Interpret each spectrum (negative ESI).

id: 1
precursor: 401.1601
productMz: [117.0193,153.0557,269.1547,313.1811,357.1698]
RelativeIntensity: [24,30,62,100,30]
Likely formula C22H26O7 ([M-H]-, ion C22H25O7-). Estimated probability 0.88.
Fragment ions: m/z 117.0193 C4H5O4-; m/z 153.0557 C8H9O3-; m/z 269.1547 C18H21O2-; m/z 313.1811 C20H25O3- (loss of C2O4); m/z 357.1698 C21H25O5- (loss of CO2)

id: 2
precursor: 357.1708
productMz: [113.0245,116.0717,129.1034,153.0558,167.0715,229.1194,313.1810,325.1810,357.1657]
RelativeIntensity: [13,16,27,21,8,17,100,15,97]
Neutral losses: CO2 to 313.1810. Small ions: 167.0715 C9H11O3-, 153.0558 C8H9O3-, 129.1034 C6H13N2O-, 116.0717 C5H10NO2-, 113.0245 C5H5O3-.

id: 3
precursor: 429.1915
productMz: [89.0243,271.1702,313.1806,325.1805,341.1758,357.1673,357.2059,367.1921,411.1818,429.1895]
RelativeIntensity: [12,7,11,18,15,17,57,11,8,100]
Tentative composition C24H29O7-. Estimated probability 0.77.
Fragment ions: m/z 89.0243 C3H5O3-; m/z 271.1702 C18H23O2-; m/z 313.1806 C20H25O3-; m/z 325.1805 C21H25O3-; m/z 341.1758 C21H25O4- (loss of C3H4O3); m/z 367.1921 C23H27O4- (loss of CH2O3); m/z 411.1818 C24H27O6- (loss of H2O); m/z 429.1895 C24H29O7- precursor

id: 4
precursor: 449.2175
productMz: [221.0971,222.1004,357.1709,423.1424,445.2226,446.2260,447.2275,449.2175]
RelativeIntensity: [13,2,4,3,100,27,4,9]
Tentative composition C24H33O8-. Another ion of the same compound would help confirm this. Much of the strong signal is not assigned to this ion.

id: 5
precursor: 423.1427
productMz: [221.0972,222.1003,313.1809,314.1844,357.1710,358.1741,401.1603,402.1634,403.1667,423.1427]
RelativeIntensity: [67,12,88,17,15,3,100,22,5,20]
Composition C22H24NaO7-; not identified further. Another ion of the same compound would help confirm this. Much of the strong signal is not assigned to this ion.

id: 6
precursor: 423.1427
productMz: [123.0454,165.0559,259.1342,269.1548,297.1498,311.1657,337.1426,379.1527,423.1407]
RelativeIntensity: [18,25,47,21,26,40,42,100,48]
Likely formula C22H26O7 ([M+Na-2H]-, ion C22H24NaO7-). Another ion of the same compound would help confirm this. Estimated probability 0.83.
Fragment ions: m/z 123.0454 C7H7O2-; m/z 165.0559 C9H9O3-; m/z 259.1342 C16H19O3-; m/z 269.1548 C18H21O2-; m/z 297.1498 C19H21O3-; m/z 311.1657 C20H23O3-; m/z 337.1426 C19H22NaO4- (loss of C3H2O3); m/z 379.1527 C21H24NaO5- (loss of CO2); m/z 423.1407 C22H24NaO7- precursor

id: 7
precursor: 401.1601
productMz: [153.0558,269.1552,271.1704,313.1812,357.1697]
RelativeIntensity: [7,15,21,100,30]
Likely formula C22H26O7 ([M-H]-, ion C22H25O7-). Estimated probability 0.89.
Fragment ions: m/z 153.0558 C8H9O3-; m/z 269.1552 C18H21O2-; m/z 271.1704 C18H23O2-; m/z 313.1812 C20H25O3- (loss of C2O4)

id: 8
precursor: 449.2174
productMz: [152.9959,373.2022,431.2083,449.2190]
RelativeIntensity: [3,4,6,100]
Tentative composition C24H33O8-. Estimated probability 0.58.
Fragment ions: m/z 373.2022 C22H29O5- (loss of C2H4O3); m/z 431.2083 C24H31O7- (loss of H2O); m/z 449.2190 C24H33O8- precursor

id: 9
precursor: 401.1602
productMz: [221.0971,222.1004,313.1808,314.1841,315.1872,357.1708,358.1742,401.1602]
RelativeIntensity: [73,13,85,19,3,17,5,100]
Tentative composition C22H25O7-. Estimated probability 0.83.
Fragment ions: m/z 221.0971 C16H13O-; m/z 313.1808 C20H25O3- (loss of C2O4); m/z 357.1708 C21H25O5- (loss of CO2); m/z 401.1602 C22H25O7- precursor

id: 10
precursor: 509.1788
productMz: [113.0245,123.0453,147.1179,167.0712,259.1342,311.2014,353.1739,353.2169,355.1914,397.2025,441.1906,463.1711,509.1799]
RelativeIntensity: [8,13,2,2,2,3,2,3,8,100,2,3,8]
Likely formula C25H30O7 ([M-H+HCOONa]-, ion C26H30NaO9-). Another ion of the same compound would help confirm this. Estimated probability 0.82.
Fragment ions: m/z 113.0245 C5H5O3-; m/z 123.0453 C7H7O2-; m/z 355.1914 C22H27O4-; m/z 397.2025 C24H29O5-; m/z 509.1799 C26H30NaO9- precursor

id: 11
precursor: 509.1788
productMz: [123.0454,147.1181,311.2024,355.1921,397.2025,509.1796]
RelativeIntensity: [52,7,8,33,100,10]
Likely formula C25H30O7 ([M-H+HCOONa]-, ion C26H30NaO9-). Another ion of the same compound would help confirm this. Estimated probability 0.85.
Fragment ions: m/z 123.0454 C7H7O2-; m/z 147.1181 C11H15-; m/z 311.2024 C21H27O2-; m/z 355.1921 C22H27O4-; m/z 397.2025 C24H29O5-; m/z 509.1796 C26H30NaO9- precursor

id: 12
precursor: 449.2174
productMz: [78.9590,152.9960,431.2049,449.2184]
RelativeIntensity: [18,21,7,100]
Tentative composition C24H33O8-. Another ion of the same compound would help confirm this.

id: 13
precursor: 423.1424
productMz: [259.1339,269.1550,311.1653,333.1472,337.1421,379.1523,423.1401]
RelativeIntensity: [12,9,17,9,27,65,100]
Likely formula C22H26O7 ([M+Na-2H]-, ion C22H24NaO7-). Another ion of the same compound would help confirm this. Estimated probability 0.82.
Fragment ions: m/z 259.1339 C16H19O3-; m/z 269.1550 C18H21O2-; m/z 311.1653 C20H23O3-; m/z 333.1472 C20H22NaO3- (loss of C2H2O4); m/z 337.1421 C19H22NaO4- (loss of C3H2O3); m/z 379.1523 C21H24NaO5- (loss of CO2); m/z 423.1401 C22H24NaO7- precursor

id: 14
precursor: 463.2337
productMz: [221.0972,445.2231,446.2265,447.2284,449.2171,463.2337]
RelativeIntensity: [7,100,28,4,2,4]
Likely formula C25H36O8 ([M-H]-, ion C25H35O8-). A better scan would help confirm this. Estimated probability 0.74.
Fragment ions: m/z 221.0972 C16H13O-; m/z 445.2231 C25H33O7- (loss of H2O); m/z 463.2337 C25H35O8- precursor

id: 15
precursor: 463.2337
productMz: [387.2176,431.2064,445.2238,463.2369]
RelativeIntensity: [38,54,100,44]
Likely formula C25H36O8 ([M-H]-, ion C25H35O8-). Estimated probability 0.80.
Fragment ions: m/z 387.2176 C23H31O5- (loss of C2H4O3); m/z 431.2064 C24H31O7- (loss of CH4O); m/z 445.2238 C25H33O7- (loss of H2O); m/z 463.2369 C25H35O8- precursor

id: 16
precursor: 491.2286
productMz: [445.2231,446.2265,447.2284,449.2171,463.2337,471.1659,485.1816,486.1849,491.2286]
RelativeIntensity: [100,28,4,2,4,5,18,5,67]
Tentative composition C26H35O9-. Estimated probability 0.90.
Fragment ions: m/z 445.2231 C25H33O7- (loss of CH2O2); m/z 463.2337 C25H35O8- (loss of CO); m/z 491.2286 C26H35O9- precursor

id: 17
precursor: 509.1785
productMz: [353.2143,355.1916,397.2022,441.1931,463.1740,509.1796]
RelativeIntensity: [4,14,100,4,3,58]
Likely formula C25H30O7 ([M-H+HCOONa]-, ion C26H30NaO9-). Another ion of the same compound would help confirm this. Estimated probability 0.75.
Fragment ions: m/z 355.1916 C22H27O4-; m/z 397.2022 C24H29O5-; m/z 441.1931 C25H29O7- (loss of CHNaO2); m/z 509.1796 C26H30NaO9- precursor

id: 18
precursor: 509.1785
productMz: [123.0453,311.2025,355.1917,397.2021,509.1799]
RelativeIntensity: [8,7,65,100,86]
Likely formula C25H30O7 ([M-H+HCOONa]-, ion C26H30NaO9-). Another ion of the same compound would help confirm this. Estimated probability 0.85.
Fragment ions: m/z 123.0453 C7H7O2-; m/z 311.2025 C21H27O2-; m/z 355.1917 C22H27O4-; m/z 397.2021 C24H29O5-; m/z 509.1799 C26H30NaO9- precursor

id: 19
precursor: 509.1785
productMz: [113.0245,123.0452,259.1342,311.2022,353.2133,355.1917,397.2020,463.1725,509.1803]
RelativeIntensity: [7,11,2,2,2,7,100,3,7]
Likely formula C25H30O7 ([M-H+HCOONa]-, ion C26H30NaO9-). Another ion of the same compound would help confirm this. Estimated probability 0.84.
Fragment ions: m/z 113.0245 C5H5O3-; m/z 123.0452 C7H7O2-; m/z 355.1917 C22H27O4-; m/z 397.2020 C24H29O5-; m/z 509.1803 C26H30NaO9- precursor

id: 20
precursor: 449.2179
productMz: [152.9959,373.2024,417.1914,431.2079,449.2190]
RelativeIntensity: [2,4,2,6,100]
Tentative composition C24H33O8-. Estimated probability 0.58.
Fragment ions: m/z 373.2024 C22H29O5- (loss of C2H4O3); m/z 417.1914 C23H29O7- (loss of CH4O); m/z 431.2079 C24H31O7- (loss of H2O); m/z 449.2190 C24H33O8- precursor

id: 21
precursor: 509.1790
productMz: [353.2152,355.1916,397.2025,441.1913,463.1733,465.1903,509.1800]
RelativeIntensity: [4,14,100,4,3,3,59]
Likely formula C25H30O7 ([M-H+HCOONa]-, ion C26H30NaO9-). Another ion of the same compound would help confirm this. Estimated probability 0.87.
Fragment ions: m/z 355.1916 C22H27O4-; m/z 397.2025 C24H29O5-; m/z 509.1800 C26H30NaO9- precursor

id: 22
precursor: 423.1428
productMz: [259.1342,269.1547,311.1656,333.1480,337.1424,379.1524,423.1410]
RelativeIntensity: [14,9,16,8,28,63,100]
Likely formula C22H26O7 ([M+Na-2H]-, ion C22H24NaO7-). Another ion of the same compound would help confirm this. Estimated probability 0.82.
Fragment ions: m/z 259.1342 C16H19O3-; m/z 269.1547 C18H21O2-; m/z 311.1656 C20H23O3-; m/z 333.1480 C20H22NaO3- (loss of C2H2O4); m/z 337.1424 C19H22NaO4- (loss of C3H2O3); m/z 379.1524 C21H24NaO5- (loss of CO2); m/z 423.1410 C22H24NaO7- precursor
